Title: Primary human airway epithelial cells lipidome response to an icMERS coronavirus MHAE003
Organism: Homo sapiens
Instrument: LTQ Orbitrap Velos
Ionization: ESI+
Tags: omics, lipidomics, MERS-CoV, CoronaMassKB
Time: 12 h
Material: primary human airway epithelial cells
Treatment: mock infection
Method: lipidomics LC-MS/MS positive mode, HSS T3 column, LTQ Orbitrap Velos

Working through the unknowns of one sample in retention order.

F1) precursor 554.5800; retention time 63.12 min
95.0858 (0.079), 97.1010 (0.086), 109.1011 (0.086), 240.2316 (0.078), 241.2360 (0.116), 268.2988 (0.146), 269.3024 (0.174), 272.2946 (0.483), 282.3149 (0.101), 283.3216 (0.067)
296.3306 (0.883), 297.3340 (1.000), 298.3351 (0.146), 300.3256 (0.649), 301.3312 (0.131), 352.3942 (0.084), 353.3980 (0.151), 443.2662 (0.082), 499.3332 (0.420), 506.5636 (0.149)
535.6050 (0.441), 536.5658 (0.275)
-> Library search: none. No confident formula. Small ions: 109.1011 C8H13+, 97.1010 C7H13+, 95.0858 C7H11+.

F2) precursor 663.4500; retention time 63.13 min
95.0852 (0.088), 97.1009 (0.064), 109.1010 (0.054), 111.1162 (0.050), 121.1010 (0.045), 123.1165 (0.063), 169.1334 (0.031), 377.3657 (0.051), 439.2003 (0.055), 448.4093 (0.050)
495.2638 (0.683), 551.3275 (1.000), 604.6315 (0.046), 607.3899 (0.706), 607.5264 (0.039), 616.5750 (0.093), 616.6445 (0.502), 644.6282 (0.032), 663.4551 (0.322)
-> [M+H]+ of C42H63O4P; probably Tris(2,4-di-tert-butylphenyl)phosphate, CC(C)(C)c1ccc(OP(=O)(Oc2ccc(C(C)(C)C)cc2C(C)(C)C)Oc2ccc(C(C)(C)C)cc2C(C)(C)C)c(C(C)(C)C)c1 or a near isomer. Class: Organic phosphoric acids and derivatives.
Annotated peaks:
663.4551 = C42H64O4P+ precursor
607.3899 = C38H56O4P+ (C4H8 lost)
551.3275 = C34H48O4P+ (C8H16 lost)
495.2638 = C30H40O4P+ (C12H24 lost)
439.2003 = C26H32O4P+
123.1165 = C9H15+
121.1010 = C9H13+
111.1162 = C8H15+
109.1010 = C8H13+
97.1009 = C7H13+
95.0852 = C7H11+
Ranked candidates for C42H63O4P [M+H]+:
Tris(2,4-di-tert-butylphenyl)phosphate, CC(C)(C)c1ccc(OP(=O)(Oc2ccc(C(C)(C)C)cc2C(C)(C)C)Oc2ccc(C(C)(C)C)cc2C(C)(C)C)c(C(C)(C)C)c1 (0.44)
something else (0.56)

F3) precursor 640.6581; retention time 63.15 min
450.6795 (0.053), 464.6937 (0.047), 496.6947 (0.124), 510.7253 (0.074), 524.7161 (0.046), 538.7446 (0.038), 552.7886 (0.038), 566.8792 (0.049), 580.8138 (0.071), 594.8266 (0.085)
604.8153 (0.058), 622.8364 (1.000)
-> Reads as inorganic or metal-containing ion.

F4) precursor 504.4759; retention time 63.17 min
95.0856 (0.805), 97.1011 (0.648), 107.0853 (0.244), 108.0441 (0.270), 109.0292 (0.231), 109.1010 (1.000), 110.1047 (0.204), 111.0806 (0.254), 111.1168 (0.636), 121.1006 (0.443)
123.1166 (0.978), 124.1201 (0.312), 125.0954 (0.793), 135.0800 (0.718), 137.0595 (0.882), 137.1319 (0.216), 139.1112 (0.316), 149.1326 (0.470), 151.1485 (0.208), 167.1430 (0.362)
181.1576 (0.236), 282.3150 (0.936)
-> Tentative composition C33H62NO2+.
Annotated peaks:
282.3150 = C19H40N+
181.1576 = C12H21O+
167.1430 = C11H19O+
151.1485 = C11H19+
149.1326 = C11H17+
139.1112 = C9H15O+
137.1319 = C10H17+
137.0595 = C8H9O2+
135.0800 = C9H11O+
125.0954 = C8H13O+
123.1166 = C9H15+
121.1006 = C9H13+
111.1168 = C8H15+
111.0806 = C7H11O+
109.1010 = C8H13+
109.0292 = C6H5O2+
108.0441 = C6H6NO+
107.0853 = C8H11+
97.1011 = C7H13+
95.0856 = C7H11+

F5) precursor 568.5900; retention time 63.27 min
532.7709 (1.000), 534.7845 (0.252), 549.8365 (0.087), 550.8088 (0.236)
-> Reads as inorganic or metal-containing ion.

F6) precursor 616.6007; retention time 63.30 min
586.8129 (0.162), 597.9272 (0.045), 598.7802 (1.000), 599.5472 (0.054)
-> Ion formula C41H78NO2+; adduct and structure open. A better scan would help confirm this. Some main peaks are unassigned, so the spectrum may be mixed.

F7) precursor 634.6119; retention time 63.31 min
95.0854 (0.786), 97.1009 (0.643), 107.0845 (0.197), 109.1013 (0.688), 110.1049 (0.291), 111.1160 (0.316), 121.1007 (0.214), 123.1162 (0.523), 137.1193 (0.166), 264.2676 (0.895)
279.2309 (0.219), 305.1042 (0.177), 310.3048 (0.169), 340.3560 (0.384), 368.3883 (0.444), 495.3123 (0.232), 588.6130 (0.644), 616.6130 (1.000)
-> Ion formula C41H80NO3+; adduct and structure open.
Annotated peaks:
368.3883 = C24H50NO+
340.3560 = C22H46NO+
279.2309 = C18H31O2+
264.2676 = C18H34N+
123.1162 = C9H15+
121.1007 = C9H13+
111.1160 = C8H15+
109.1013 = C8H13+
107.0845 = C8H11+
97.1009 = C7H13+
95.0854 = C7H11+

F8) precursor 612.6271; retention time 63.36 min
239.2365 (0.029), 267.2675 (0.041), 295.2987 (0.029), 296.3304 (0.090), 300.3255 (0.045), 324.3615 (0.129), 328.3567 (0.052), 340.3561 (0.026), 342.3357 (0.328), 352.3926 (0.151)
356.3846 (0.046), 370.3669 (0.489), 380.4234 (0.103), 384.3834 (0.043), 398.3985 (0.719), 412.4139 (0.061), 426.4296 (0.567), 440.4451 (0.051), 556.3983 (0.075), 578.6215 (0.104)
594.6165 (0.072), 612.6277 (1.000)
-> Tentative composition C39H82NO3+.
Annotated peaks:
612.6277 = C39H82NO3+ precursor
594.6165 = C39H80NO2+ (H2O lost)
440.4451 = C28H58NO2+ (C11H24O lost)
426.4296 = C27H56NO2+ (C12H26O lost)
412.4139 = C26H54NO2+
398.3985 = C25H52NO2+
384.3834 = C24H50NO2+
380.4234 = C26H54N+
370.3669 = C23H48NO2+
352.3926 = C24H50N+
342.3357 = C21H44NO2+
328.3567 = C21H46NO+
324.3615 = C22H46N+
300.3255 = C19H42NO+
296.3304 = C20H42N+
295.2987 = C20H39O+
267.2675 = C18H35O+

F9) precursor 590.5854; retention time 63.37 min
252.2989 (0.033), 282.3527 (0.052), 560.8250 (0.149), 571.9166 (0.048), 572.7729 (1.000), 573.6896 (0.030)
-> Ion formula C39H76NO2+; adduct and structure open. A better scan would help confirm this. Some main peaks are unassigned, so the spectrum may be mixed.

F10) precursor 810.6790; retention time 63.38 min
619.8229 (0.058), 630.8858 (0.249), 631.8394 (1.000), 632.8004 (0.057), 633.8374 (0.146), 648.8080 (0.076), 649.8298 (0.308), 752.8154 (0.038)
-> Tentative composition C48H92NO8+. Some main peaks are unassigned, so the spectrum may be mixed.

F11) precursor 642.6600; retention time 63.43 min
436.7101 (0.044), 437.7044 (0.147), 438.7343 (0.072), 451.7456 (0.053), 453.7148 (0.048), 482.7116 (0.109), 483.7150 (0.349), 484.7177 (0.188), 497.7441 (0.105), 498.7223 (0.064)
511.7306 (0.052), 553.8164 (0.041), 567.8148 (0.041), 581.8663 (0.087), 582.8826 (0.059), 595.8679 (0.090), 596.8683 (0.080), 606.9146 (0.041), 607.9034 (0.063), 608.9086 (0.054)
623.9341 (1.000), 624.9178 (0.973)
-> Reads as inorganic or metal-containing ion.

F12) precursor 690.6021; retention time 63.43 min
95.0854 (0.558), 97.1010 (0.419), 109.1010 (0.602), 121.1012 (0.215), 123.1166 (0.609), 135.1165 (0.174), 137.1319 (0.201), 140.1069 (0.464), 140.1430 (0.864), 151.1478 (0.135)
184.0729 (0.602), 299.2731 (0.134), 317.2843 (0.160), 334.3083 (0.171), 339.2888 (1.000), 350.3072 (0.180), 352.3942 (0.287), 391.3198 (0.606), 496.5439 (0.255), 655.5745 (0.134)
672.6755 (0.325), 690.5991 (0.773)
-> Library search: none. Formula candidates: C43H80NO5+ 0.72. If C43H80NO5+: fragment formulas: 496.5439 C33H70NO+, 391.3198 C25H43O3+, 352.3942 C24H50N+, 339.2888 C21H39O3+, 334.3083 C22H40NO+, 317.2843 C22H37O+, 299.2731 C22H35+, 151.1478 C11H19+, 137.1319 C10H17+, 135.1165 C10H15+, 123.1166 C9H15+, 121.1012 C9H13+, 109.1010 C8H13+, 97.1010 C7H13+, 95.0854 C7H11+.

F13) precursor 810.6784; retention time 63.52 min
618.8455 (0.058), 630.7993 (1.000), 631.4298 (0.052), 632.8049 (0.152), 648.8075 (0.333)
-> Tentative composition C48H92NO8+. Some main peaks are unassigned, so the spectrum may be mixed.

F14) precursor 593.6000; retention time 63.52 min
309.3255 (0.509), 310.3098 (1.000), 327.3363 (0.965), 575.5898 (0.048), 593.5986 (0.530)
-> [M+H]+ of C38H76N2O2; probably CCCCCCCCCCCCCCCCCC(=O)NCCNC(=O)CCCCCCCCCCCCCCCCC or a near isomer. Class: Fatty Acyls.
Annotated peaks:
593.5986 = C38H77N2O2+ precursor
575.5898 = C38H75N2O+ (H2O lost)
327.3363 = C20H43N2O+
310.3098 = C20H40NO+
309.3255 = C20H41N2+
Ranked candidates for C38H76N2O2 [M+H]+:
CCCCCCCCCCCCCCCCCC(=O)NCCNC(=O)CCCCCCCCCCCCCCCCC (0.73)
something else (0.27)

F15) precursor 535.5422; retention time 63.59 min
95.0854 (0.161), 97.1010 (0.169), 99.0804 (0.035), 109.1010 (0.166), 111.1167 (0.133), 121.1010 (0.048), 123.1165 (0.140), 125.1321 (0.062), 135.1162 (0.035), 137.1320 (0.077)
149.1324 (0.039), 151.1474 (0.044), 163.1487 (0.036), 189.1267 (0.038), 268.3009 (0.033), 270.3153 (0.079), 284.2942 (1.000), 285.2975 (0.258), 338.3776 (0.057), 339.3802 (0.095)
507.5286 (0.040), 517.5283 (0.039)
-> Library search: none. No confident formula. Small ions: 137.1320 C10H17+, 125.1321 C9H17+, 123.1165 C9H15+, 111.1167 C8H15+, 109.1010 C8H13+, 97.1010 C7H13+, 95.0854 C7H11+.

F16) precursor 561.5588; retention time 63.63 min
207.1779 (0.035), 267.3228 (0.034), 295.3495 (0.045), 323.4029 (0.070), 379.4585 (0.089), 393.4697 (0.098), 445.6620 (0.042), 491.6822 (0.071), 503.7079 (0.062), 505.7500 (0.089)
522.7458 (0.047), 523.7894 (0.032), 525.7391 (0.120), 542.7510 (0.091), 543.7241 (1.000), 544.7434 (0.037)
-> Reads as inorganic or metal-containing ion.

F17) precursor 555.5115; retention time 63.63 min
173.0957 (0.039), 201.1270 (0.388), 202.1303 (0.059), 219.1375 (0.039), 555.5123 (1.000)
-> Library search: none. Formula candidates: C38H67O2+ 0.80. If C38H67O2+: main product ions: 219.1375 C14H19O2+, 201.1270 C14H17O+, 173.0957 C12H13O+.

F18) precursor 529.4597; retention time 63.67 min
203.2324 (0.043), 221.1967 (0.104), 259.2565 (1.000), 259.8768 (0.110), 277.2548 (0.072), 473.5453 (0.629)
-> Ion formula C35H61O3+; adduct and structure open. A better scan would help confirm this. Some main peaks are unassigned, so the spectrum may be mixed.

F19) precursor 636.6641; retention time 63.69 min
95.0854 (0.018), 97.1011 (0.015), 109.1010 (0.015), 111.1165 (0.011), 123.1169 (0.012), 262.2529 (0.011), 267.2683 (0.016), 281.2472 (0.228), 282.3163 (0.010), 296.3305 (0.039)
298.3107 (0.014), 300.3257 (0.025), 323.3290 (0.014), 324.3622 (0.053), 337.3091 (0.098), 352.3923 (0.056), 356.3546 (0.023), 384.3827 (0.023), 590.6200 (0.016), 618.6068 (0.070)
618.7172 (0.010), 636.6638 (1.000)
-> Tentative composition C42H86NO2+.
Annotated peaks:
636.6638 = C42H86NO2+ precursor
590.6200 = C40H80NO+ (C2H6O lost)
384.3827 = C24H50NO2+
352.3923 = C24H50N+
337.3091 = C22H41O2+
324.3622 = C22H46N+
323.3290 = C22H43O+
300.3257 = C19H42NO+
298.3107 = C19H40NO+
296.3305 = C20H42N+
282.3163 = C19H40N+
281.2472 = C18H33O2+
267.2683 = C18H35O+
262.2529 = C18H32N+
123.1169 = C9H15+
111.1165 = C8H15+
109.1010 = C8H13+
97.1011 = C7H13+
95.0854 = C7H11+

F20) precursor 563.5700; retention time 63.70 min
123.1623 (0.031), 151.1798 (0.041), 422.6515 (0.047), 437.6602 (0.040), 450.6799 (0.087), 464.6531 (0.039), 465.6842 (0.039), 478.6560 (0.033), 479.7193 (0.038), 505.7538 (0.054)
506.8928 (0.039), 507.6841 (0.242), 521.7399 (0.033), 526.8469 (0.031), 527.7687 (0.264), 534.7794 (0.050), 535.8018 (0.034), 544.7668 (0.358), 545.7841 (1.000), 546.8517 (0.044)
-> Reads as inorganic or metal-containing ion.

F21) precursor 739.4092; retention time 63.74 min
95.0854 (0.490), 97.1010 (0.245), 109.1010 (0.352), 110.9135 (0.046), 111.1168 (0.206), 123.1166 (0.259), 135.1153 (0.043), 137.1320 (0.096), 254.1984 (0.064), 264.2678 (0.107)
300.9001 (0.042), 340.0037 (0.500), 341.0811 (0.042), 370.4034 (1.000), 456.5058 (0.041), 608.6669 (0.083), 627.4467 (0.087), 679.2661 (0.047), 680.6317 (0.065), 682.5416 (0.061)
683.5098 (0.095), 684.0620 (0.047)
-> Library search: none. No confident formula. Small ions: 137.1320 C10H17+, 123.1166 C9H15+, 111.1168 C8H15+, 109.1010 C8H13+, 97.1010 C7H13+, 95.0854 C7H11+.

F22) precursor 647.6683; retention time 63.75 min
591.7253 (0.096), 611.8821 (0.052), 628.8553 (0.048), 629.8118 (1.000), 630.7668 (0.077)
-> Reads as inorganic or metal-containing ion.
